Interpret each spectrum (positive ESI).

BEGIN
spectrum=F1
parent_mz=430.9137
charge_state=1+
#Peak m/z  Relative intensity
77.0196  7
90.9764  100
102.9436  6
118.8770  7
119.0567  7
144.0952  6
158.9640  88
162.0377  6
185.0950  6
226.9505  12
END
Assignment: Reads as salt cluster ion (C6H6O12Na7+). (p = 0.84). Observed at 24.8 min.

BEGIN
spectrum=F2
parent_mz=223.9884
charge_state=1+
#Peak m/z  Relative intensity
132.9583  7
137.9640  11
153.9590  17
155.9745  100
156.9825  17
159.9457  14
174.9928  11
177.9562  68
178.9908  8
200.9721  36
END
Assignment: Likely inorganic or metal-containing ion. (p = 0.80). Observed at 24.9 min.

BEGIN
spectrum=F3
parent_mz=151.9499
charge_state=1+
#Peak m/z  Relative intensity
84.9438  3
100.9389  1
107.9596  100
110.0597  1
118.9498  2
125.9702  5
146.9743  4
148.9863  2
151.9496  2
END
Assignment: Likely inorganic or metal-containing ion. (p = 0.80). Observed at 25.0 min.

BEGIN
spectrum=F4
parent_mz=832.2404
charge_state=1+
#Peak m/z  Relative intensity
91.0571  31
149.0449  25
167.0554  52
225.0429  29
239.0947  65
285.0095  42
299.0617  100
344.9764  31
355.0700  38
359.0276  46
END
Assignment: Likely siloxane background ion. (p = 0.95). Observed at 24.7 min.

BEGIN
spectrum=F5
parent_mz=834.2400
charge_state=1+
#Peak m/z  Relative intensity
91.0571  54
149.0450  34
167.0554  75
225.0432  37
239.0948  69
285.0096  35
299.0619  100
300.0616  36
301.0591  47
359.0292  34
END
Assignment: Likely siloxane background ion. This scan alone may not settle the call. (p = 0.93). Observed at 24.6 min.

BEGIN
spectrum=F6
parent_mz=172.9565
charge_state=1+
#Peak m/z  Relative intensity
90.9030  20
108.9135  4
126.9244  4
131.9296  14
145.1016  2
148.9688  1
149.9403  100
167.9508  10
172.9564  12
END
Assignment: Likely inorganic or metal-containing ion. (p = 0.80). Observed at 25.0 min.

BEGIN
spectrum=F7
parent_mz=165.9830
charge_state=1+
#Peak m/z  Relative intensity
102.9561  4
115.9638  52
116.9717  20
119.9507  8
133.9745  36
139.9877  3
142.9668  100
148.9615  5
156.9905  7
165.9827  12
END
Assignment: Likely inorganic or metal-containing ion. (p = 0.80). Observed at 24.9 min.

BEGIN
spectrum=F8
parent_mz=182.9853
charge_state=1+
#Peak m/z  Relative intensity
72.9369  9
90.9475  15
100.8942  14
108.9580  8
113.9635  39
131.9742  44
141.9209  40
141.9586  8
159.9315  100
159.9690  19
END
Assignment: Likely inorganic or metal-containing ion. (p = 0.80). Observed at 25.0 min.

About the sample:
Source given for the study: environmental samples
Mass spectrometer: Q Exactive
Preparation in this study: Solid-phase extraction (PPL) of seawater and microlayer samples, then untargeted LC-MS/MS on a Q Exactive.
Setting: seaspray mesocosm
Extract: solid-phase extraction (PPL)
Material: dissolved organic matter
Project: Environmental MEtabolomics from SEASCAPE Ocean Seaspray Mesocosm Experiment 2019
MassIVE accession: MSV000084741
